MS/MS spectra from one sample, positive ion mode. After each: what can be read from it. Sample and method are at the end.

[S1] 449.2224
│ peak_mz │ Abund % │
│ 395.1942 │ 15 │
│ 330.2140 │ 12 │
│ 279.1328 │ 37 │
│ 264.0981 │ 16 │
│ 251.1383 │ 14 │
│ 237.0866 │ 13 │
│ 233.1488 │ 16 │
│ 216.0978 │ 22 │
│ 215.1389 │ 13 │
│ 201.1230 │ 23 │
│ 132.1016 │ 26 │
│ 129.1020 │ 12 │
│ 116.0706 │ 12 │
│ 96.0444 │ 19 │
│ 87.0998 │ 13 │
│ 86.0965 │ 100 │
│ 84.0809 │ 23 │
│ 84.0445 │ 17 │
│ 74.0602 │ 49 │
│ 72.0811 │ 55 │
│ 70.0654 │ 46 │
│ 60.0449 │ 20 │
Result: Best ion formula, uncertain: C18H33N4O9+. tR 0.9 min.

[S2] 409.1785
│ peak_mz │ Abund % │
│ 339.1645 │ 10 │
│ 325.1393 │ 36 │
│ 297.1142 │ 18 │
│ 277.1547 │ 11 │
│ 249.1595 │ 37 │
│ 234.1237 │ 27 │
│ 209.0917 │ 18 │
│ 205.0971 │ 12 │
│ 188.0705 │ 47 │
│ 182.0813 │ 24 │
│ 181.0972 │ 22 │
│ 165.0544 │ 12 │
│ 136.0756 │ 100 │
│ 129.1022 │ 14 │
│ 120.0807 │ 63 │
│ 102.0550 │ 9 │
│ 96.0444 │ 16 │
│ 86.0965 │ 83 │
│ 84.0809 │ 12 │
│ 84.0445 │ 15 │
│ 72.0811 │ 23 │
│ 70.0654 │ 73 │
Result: Small ions: 102.0550 C4H8NO2+, 86.0965 C5H12N+, 84.0809 C5H10N+, 84.0445 C4H6NO+, 72.0811 C4H10N+, 70.0654 C4H8N+. Commonly read as 86.0965 (leucine or isoleucine immonium), 84.0445 (glutamate or glutamine fragment), 70.0654 (proline immonium), though other structures fit. Ranked ion formulas (unconfirmed): C20H29N2O5S+ (94% of fragment height). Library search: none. tR 0.9 min.

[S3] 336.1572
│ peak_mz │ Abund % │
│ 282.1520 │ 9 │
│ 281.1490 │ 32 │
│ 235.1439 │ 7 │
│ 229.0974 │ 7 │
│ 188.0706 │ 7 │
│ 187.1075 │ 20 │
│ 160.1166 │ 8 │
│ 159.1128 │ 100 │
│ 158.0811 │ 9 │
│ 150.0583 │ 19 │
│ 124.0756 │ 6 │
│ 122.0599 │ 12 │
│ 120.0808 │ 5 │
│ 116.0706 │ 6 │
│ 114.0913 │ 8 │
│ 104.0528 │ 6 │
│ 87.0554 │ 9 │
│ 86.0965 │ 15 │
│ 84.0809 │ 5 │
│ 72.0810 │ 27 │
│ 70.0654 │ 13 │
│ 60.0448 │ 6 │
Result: Tentatively Ser-Val-Met, CSCCC(NC(=O)C(NC(=O)C(N)CO)C(C)C)C(=O)O or a related isomer (C13H25N3O5S, [M+H]+). tR 1.0 min.
Structure candidates for C13H25N3O5S [M+H]+, most likely first: Ser-Val-Met, CSCCC(NC(=O)C(NC(=O)C(N)CO)C(C)C)C(=O)O 0.60; not listed 0.40

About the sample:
Sample origin: Mus musculus
Mass spectrometer: Q Exactive
Study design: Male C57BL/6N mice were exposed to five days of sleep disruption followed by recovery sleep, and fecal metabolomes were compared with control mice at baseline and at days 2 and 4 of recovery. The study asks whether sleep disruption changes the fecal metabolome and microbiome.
Material: feces
Strain: C57BL/6N
Method: C18 UHPLC, Q Exactive, positive mode
Dataset: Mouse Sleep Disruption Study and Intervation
Keywords: Sleep Disruption
